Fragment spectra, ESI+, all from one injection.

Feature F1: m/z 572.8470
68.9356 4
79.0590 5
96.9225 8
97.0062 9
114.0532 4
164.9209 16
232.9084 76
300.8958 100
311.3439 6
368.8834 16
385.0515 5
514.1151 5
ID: Likely inorganic or metal-containing ion. (p = 0.80). Retention 32.8 min. Collision energy 27.5.

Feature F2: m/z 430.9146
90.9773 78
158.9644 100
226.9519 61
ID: Reads as salt cluster ion (C6H6O12Na7+). (p = 0.84). Retention 32.9 min. Collision energy 27.5.

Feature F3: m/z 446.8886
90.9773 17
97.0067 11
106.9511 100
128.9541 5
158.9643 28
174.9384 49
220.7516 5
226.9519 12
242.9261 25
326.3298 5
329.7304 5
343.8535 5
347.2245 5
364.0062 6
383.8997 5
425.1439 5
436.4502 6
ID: Likely inorganic or metal-containing ion. (p = 0.80). Retention 32.9 min. Collision energy 27.5.

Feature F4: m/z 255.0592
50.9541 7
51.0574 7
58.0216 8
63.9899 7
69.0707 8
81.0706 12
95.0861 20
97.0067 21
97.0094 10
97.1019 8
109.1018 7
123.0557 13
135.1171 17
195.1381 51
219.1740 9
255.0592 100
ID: Small ions: 123.0557 C6H7N2O+. Retention 32.9 min. Collision energy 27.5.

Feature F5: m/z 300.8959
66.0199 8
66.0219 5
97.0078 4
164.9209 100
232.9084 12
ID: Likely inorganic or metal-containing ion. (p = 0.80) The spectrum may be mixed. Retention 32.9 min. Collision energy 27.5.

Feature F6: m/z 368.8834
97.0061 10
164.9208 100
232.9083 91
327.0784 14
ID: Likely inorganic or metal-containing ion. (p = 0.80). Retention 32.9 min. Collision energy 27.5.

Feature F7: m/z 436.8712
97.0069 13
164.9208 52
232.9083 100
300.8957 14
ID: Likely inorganic or metal-containing ion. (p = 0.80). Retention 32.9 min. Collision energy 27.5.

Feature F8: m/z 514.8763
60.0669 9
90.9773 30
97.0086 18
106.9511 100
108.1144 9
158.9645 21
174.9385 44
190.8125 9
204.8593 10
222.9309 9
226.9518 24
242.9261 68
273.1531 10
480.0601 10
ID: Likely inorganic or metal-containing ion. (p = 0.80). Retention 32.9 min. Collision energy 27.5.

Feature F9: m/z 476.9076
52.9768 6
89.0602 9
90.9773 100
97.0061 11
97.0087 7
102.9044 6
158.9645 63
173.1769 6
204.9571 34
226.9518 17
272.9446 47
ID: Likely inorganic or metal-containing ion. (p = 0.80). Retention 32.9 min. Collision energy 27.5.

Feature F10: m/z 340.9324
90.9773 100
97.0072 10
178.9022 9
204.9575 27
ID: Likely inorganic or metal-containing ion. (p = 0.80). Retention 32.9 min. Collision energy 27.5.

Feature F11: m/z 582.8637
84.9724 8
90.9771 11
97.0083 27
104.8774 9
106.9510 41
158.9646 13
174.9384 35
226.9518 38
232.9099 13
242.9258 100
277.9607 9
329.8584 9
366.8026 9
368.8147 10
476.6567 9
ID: Likely inorganic or metal-containing ion. (p = 0.80). Retention 32.9 min. Collision energy 27.5.

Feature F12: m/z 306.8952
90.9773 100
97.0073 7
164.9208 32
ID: Likely inorganic or metal-containing ion. (p = 0.80). Retention 32.9 min. Collision energy 27.5.

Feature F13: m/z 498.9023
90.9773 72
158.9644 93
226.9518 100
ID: Reads as salt cluster ion (C7H3O10F6Na6+). (p = 0.96). Retention 32.9 min. Collision energy 27.5.

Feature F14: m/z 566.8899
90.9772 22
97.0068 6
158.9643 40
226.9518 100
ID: Likely inorganic or metal-containing ion. (p = 0.80). Retention 32.9 min. Collision energy 27.5.

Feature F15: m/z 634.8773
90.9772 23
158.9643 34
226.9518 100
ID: Likely inorganic or metal-containing ion. (p = 0.80). Retention 32.9 min. Collision energy 27.5.

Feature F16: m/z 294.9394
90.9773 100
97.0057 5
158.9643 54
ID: Likely inorganic or metal-containing ion. (p = 0.80). Retention 32.9 min. Collision energy 27.5.

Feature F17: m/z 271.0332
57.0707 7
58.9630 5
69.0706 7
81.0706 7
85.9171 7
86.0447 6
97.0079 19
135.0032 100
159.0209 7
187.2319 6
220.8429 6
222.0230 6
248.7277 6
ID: Small ions: 69.0706 C5H9+, 57.0707 C4H9+. Retention 32.9 min. Collision energy 27.5.

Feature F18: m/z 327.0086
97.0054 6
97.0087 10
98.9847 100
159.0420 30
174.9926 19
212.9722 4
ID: Best ion formula, uncertain: C9H19Cl3O4P+. Retention 32.9 min. Collision energy 27.5.

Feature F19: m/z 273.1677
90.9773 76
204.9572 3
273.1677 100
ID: Composition C12H26NaO5+; not identified further. This ion alone may not settle the call. The spectrum may be mixed. Retention 32.9 min. Collision energy 27.5.

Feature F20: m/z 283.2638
57.0707 12 C4H9+
67.0550 11 C5H7+
69.0707 16 C5H9+
71.0499 12 C4H7O+
71.0862 12 C5H11+
81.0706 36 C6H9+
83.0862 14 C6H11+
89.0603 26
95.0862 46 C7H11+
97.0057 35
97.0092 20
97.1017 13 C7H13+
109.1018 28 C8H13+
121.1014 9 C9H13+
123.1172 18 C9H15+
133.0862 11
135.1172 18 C10H15+
152.9914 9
228.8627 15
247.2424 11 C18H31+ loss of 2 H2O
265.2173 12
283.2635 100 C18H35O2+ precursor
ID: Likely formula C18H34O2 ([M+H]+, ion C18H35O2+). (p = 0.74). Retention 33.0 min. Collision energy 27.5.

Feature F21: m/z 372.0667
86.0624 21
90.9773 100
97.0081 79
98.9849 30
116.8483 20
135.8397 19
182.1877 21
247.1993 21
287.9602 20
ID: Likely inorganic or metal-containing ion. A better scan would help confirm this. (p = 0.78). Retention 33.0 min. Collision energy 27.5.

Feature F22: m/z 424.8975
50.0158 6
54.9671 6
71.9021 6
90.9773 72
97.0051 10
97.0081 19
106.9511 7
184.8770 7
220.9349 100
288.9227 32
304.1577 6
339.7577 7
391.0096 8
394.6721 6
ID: Likely inorganic or metal-containing ion. A better scan would help confirm this. (p = 0.78). Retention 33.0 min. Collision energy 27.5.

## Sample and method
Organism: Homo sapiens
Instrument: Thermo Q Exactive Orbitrap
Study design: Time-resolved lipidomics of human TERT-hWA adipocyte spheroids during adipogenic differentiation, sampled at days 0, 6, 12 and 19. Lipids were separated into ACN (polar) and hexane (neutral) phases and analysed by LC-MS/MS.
Extract: hexane phase
Method: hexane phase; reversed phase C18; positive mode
Strain: TERT-hWA
Time: day 12
Treatment: adipogenic differentiation cocktail
Material: Adipocyte spheroids
Project: Time-resolved lipidomics analysis of TERT-hWA adipocytes upon differentiation
Repository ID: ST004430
